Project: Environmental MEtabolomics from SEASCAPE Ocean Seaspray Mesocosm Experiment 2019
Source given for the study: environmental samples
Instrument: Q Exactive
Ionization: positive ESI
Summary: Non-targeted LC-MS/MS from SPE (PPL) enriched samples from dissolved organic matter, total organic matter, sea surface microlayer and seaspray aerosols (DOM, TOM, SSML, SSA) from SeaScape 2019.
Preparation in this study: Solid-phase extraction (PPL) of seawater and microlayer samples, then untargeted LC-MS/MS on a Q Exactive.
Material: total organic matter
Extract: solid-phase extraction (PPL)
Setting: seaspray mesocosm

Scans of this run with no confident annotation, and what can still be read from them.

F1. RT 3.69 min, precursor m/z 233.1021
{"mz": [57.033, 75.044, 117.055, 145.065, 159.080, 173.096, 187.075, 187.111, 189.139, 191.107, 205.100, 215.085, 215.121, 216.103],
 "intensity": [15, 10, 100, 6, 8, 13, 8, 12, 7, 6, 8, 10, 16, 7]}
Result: The ion at 117.055 would be the monomer if this is a proton-bound dimer. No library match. No formula scored well. Fragments with one fitting formula: 117.055 C5H9O3+, 75.044 C3H7O2+, 57.033 C3H5O+.

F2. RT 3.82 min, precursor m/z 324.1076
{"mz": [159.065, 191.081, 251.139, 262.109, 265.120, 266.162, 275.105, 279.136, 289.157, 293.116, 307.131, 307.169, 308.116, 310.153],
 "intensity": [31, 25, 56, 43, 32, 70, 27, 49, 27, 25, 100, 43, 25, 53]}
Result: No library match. No formula scored well. Fragments with one fitting formula: 159.065 C7H11O4+.

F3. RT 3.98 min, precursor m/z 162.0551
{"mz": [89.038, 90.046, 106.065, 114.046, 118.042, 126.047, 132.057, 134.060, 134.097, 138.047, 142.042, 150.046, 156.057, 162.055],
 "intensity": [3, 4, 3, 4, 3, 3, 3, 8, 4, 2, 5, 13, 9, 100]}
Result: Composition C9H8NO2+; not identified further.

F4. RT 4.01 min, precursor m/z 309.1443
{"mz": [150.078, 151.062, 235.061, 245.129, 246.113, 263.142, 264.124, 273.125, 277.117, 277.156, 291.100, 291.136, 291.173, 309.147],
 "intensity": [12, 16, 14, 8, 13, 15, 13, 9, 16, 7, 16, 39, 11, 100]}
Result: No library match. No formula scored well. Losses from the precursor: CH4O to 277.117, CH3NO to 264.124, CH2O2 + H2O to 245.129. Fragments with one fitting formula: 151.062 C6H7N4O+, 150.078 C6H8N5+.

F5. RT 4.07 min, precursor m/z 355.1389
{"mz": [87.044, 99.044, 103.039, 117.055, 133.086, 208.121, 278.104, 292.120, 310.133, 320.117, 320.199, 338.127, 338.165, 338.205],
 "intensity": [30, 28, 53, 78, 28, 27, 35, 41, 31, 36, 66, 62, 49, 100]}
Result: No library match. No formula scored well. Fragments with one fitting formula: 133.086 C6H13O3+, 117.055 C5H9O3+, 103.039 C4H7O3+, 99.044 C5H7O2+, 87.044 C4H7O2+.

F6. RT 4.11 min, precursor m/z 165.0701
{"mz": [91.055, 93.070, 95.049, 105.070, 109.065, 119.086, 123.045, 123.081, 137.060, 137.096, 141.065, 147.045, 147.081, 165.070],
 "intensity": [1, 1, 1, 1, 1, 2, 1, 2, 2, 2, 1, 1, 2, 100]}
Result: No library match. No formula scored well.

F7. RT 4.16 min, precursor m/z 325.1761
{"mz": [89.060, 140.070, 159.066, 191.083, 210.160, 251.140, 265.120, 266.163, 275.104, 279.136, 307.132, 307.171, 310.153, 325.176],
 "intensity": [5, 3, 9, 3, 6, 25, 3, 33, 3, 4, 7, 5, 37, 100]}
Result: C16H25N2O5+; most likely C16H24N2O5 as [M+H]+. No structure assigned. Confidence 0.82.
Candidates for C16H24N2O5 [M+H]+, with the chance of each: COC1=C(NC2=CCCCC2)CC(O)(CO)CC1=NCC(=O)O (in silico): 0.15; not listed: 0.85
Annotated peaks: 89.060 C4H9O2+; 140.070 C7H10NO2+ (loss of C9H15NO3); 159.066 C7H11O4+ (loss of C9H14N2O); 251.140 C13H19N2O3+ (loss of C3H6O2); 266.163 C14H22N2O3+•; 310.153 C15H22N2O5+•; 325.176 C16H25N2O5+ (precursor)

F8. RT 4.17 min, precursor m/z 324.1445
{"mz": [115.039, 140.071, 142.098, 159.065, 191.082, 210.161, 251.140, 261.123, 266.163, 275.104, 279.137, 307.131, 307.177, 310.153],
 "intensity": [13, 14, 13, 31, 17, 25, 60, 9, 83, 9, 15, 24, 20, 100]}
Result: Reads as calcium adduct ion (CaC10H26N3O6+). Confidence 0.55.

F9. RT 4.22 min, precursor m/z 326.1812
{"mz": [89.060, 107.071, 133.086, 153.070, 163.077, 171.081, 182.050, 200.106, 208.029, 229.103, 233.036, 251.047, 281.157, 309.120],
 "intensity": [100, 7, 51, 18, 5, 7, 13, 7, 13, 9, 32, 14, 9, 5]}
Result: Best ion formula, uncertain: C13H28NO8+. This scan alone may not settle the call. Confidence 0.90.
Annotated peaks: 89.060 C4H9O2+; 107.071 C4H11O3+; 133.086 C6H13O3+ (loss of C7H15NO5); 153.070 C12H9+ (loss of CH19NO8); 171.081 C12H11O+ (loss of CH17NO7)

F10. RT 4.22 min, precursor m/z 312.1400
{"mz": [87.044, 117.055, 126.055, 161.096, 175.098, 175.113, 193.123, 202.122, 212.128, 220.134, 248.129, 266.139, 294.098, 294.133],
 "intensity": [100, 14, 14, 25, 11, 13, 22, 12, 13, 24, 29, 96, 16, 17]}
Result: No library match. No formula scored well. Fragments with one fitting formula: 117.055 C5H9O3+, 87.044 C4H7O2+.

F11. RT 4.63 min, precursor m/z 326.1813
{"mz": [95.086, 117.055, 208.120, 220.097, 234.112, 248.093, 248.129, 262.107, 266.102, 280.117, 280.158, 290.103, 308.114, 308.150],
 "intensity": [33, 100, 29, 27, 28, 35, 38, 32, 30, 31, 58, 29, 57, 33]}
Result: Best ion formula, uncertain: C13H28NO8+. This ion alone may not settle the call.

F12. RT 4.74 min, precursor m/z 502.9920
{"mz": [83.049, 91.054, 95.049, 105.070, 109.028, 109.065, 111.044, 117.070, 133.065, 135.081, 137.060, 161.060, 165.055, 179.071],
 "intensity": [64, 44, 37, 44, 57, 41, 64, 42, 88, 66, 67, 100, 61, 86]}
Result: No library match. Ranked ion formulas (unconfirmed): C15H12NaO18+ 0.19. Fragments with one fitting formula: 137.060 C8H9O2+, 135.081 C9H11O+, 117.070 C9H9+, 111.044 C6H7O2+, 109.065 C7H9O+, 109.028 C6H5O2+, 105.070 C8H9+, 95.049 C6H7O+, 91.054 C7H7+, 83.049 C5H7O+.

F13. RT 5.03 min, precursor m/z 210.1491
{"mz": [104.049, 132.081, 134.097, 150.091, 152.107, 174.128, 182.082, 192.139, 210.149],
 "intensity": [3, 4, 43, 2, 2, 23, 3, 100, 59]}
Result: [M+H]+ of C12H19NO2, probably 1-[N-(2-hydroxypropyl)anilino]propan-2-ol, CC(O)CN(CC(C)O)c1ccccc1. Class: Organonitrogen compounds. Confidence 0.71.
Candidates for C12H19NO2 [M+H]+, with the chance of each: 1-[N-(2-hydroxypropyl)anilino]propan-2-ol, CC(O)CN(CC(C)O)c1ccccc1: 0.71; 1-[2-(2-hydroxypropylamino)phenyl]propan-2-ol, CC(O)CNc1ccccc1CC(C)O: 0.04; not listed: 0.25
Annotated peaks: 134.097 C9H12N+ (loss of C3H8O2); 174.128 C12H16N+ (loss of 2 H2O); 192.139 C12H18NO+ (loss of H2O); 210.149 C12H20NO2+ (precursor)

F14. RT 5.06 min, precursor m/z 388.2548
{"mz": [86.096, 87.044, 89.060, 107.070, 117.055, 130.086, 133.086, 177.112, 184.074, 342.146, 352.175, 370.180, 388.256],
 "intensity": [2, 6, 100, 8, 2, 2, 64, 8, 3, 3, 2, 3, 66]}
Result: [M+NH4]+ of C16H34O9, probably Octaethylene glycol, OCCOCCOCCOCCOCCOCCOCCOCCO. Class: Organooxygen compounds. Confidence 0.90.
Candidates for C16H34O9 [M+NH4]+, with the chance of each: Octaethylene glycol, OCCOCCOCCOCCOCCOCCOCCOCCO: 0.90; not listed: 0.10
Annotated peaks: 87.044 C4H7O2+; 89.060 C4H9O2+ (piece *CCOCCO); 107.070 C4H11O3+ (piece *OCCOCCO); 133.086 C6H13O3+ (piece *CCOCCOCCO); 177.112 C8H17O4+ (piece *CCOCCOCCOCCO); 388.256 C16H38NO9+ (precursor)

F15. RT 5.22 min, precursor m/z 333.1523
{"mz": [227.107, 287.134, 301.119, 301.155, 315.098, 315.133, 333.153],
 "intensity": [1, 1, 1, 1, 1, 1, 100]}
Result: Composition C13H26NaO8+; not identified further. This ion alone may not settle the call.

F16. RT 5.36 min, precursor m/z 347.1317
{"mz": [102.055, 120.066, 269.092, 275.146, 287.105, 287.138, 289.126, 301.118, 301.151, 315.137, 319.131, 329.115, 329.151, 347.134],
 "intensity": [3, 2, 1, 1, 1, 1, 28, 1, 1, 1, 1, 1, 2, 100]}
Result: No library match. No formula scored well. Fragments with one fitting formula: 120.066 C4H10NO3+, 102.055 C4H8NO2+.

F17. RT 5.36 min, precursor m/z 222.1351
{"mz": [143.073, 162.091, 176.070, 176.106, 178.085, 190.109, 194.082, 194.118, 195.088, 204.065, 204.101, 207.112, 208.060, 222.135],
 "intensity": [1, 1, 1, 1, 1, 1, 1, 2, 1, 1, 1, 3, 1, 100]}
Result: Best ion formula, uncertain: C10H16N5O+. This scan alone may not settle the call.

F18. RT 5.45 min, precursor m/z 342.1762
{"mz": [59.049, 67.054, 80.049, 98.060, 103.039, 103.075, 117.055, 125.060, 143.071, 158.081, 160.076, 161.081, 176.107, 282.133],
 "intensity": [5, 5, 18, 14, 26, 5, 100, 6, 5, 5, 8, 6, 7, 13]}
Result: Best ion formula, uncertain: C13H28NO9+. Confidence 0.70.
Candidates for C13H24O9 [M+NH4]+, with the chance of each: COC(=O)COCCOCCOCCOCCOCC(=O)O: 0.27; not listed: 0.73
Annotated peaks: 59.049 C3H7O+; 67.054 C5H7+; 103.039 C4H7O3+; 103.075 C5H11O2+; 117.055 C5H9O3+; 125.060 C7H9O2+; 143.071 C7H11O3+ (loss of C6H17NO6); 158.081 C7H12NO3+ (loss of C6H16O6); 160.076 C10H10NO+ (loss of C3H18O8); 161.081 C7H13O4+ (loss of C6H15NO5); 176.107 C11H14NO+ (loss of C2H14O8)

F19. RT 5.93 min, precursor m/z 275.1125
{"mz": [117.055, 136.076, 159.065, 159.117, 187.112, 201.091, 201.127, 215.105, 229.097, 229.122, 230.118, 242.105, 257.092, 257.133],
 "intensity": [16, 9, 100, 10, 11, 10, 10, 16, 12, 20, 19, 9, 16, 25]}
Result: Best ion formula, uncertain: C12H19O7+.

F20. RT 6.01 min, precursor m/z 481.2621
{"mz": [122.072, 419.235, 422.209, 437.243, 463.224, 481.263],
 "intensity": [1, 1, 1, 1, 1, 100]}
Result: Best ion formula, uncertain: C20H42NaO11+. This scan alone may not settle the call.

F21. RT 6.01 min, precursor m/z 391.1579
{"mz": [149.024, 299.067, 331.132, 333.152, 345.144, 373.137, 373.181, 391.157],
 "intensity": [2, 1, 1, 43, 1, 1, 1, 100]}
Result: C15H28NaO10+; most likely C15H28O10 as [M+Na]+. No structure assigned. This scan alone may not settle the call. Confidence 0.90.
Candidates for C15H28O10 [M+Na]+, with the chance of each: COC(=O)COCCOCCOCCOCCOCCOCC(=O)O: 0.39; not listed: 0.61
Annotated peaks: 149.024 C8H5O3+; 333.152 C13H26NaO8+ (loss of C2H2O2); 391.157 C15H28NaO10+ (precursor)

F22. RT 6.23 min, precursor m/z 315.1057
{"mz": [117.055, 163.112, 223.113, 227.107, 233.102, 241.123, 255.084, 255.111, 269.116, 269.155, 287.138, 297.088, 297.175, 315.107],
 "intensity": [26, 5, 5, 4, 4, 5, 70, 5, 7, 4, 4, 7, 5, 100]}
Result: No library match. Ranked ion formulas (unconfirmed): C18H19O3S+ 0.08. Losses from the precursor: C2H4O2 to 255.084. Fragments with one fitting formula: 163.112 C11H15O+, 117.055 C5H9O3+.

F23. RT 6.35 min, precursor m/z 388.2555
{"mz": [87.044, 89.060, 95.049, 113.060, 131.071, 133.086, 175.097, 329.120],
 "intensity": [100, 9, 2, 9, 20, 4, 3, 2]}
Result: [M+NH4]+ of C16H34O9; a weak lead is Octaethylene glycol, OCCOCCOCCOCCOCCOCCOCCOCCO or something close to it. Class: Organooxygen compounds. Confidence 0.65.
Candidates for C16H34O9 [M+NH4]+, with the chance of each: Octaethylene glycol, OCCOCCOCCOCCOCCOCCOCCOCCO: 0.32; not listed: 0.68
Annotated peaks: 87.044 C4H7O2+; 89.060 C4H9O2+; 113.060 C6H9O2+; 131.071 C6H11O3+

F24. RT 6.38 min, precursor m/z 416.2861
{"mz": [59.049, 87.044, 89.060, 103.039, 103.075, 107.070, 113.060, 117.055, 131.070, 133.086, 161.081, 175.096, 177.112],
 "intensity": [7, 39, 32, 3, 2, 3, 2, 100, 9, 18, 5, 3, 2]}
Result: C18H42NO9+; most likely C18H38O9 as [M+NH4]+. No structure assigned. Confidence 0.83.
Annotated peaks: 59.049 C3H7O+; 87.044 C4H7O2+; 89.060 C4H9O2+; 117.055 C5H9O3+; 131.070 C6H11O3+; 133.086 C6H13O3+; 161.081 C7H13O4+

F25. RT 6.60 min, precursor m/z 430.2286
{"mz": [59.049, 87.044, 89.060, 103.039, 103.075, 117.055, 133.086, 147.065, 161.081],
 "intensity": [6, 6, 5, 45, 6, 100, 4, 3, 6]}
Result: [M+NH4]+ of C17H32O11, probably COC(=O)COCCOCCOCCOCCOCCOCCOCC(=O)O. Class: Carboxylic acids and derivatives. Confidence 0.74.
Candidates for C17H32O11 [M+NH4]+, with the chance of each: COC(=O)COCCOCCOCCOCCOCCOCCOCC(=O)O: 0.74; not listed: 0.26
Annotated peaks: 59.049 C3H7O+; 87.044 C4H7O2+; 89.060 C4H9O2+; 103.039 C4H7O3+; 103.075 C5H11O2+; 117.055 C5H9O3+ (piece *CCOCC(=O)OC); 133.086 C6H13O3+; 161.081 C7H13O4+ (piece *CCOCCOCC(=O)OC)

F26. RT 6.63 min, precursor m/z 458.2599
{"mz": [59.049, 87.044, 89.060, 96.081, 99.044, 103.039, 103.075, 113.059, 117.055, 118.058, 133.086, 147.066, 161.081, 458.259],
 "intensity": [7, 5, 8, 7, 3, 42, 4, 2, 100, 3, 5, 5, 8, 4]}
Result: [M+NH4]+ of C19H36O11; a weak lead is COC(=O)CCOCCOCCOCCOCCOCCOCCOCC(=O)OC or something close to it. Class: Carboxylic acids and derivatives. Confidence 0.51.
Candidates, with the chance of each: COC(=O)CCOCCOCCOCCOCCOCCOCCOCC(=O)OC as [M+NH4]+: 0.34; NOCCOCCOCCOCCOCCOCCOCCOCCOCCC(=O)O as [M+H]+: 0.16; COC(=O)CCOCCOCCOCCOCCOCCOCCOCCC(=O)O as [M+NH4]+: 0.03; not listed: 0.47
Annotated peaks: 59.049 C3H7O+; 87.044 C4H7O2+; 89.060 C4H9O2+; 103.039 C4H7O3+; 103.075 C5H11O2+; 117.055 C5H9O3+; 133.086 C6H13O3+; 147.066 C6H11O4+; 161.081 C7H13O4+; 458.259 C19H40NO11+ (precursor)

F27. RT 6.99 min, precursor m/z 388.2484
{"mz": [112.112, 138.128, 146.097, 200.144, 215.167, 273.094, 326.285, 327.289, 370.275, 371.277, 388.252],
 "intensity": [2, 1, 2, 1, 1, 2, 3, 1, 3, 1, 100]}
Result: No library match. No formula scored well. Fragments with one fitting formula: 146.097 C10H12N+, 138.128 C9H16N+, 112.112 C7H14N+.

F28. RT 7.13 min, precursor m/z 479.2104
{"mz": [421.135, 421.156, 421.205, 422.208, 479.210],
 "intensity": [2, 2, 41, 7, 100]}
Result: [M+Na]+ of C19H36O12; best candidate, uncertain: COC(=O)COCCOCCOCCOCCOCCOCCOCCOCC(=O)O. Confidence 0.66.
Candidates for C19H36O12 [M+Na]+, with the chance of each: COC(=O)COCCOCCOCCOCCOCCOCCOCCOCC(=O)O: 0.66; not listed: 0.34
Annotated peaks: 421.205 C17H34NaO10+ (loss of C2H2O2); 479.210 C19H36NaO12+ (precursor)

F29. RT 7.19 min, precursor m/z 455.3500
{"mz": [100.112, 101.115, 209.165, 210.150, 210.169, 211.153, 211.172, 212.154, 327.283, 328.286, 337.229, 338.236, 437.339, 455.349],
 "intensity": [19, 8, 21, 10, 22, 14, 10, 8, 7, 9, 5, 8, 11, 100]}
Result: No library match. No formula scored well. Losses from the precursor: H2O to 437.339. Fragments with one fitting formula: 100.112 C6H14N+.
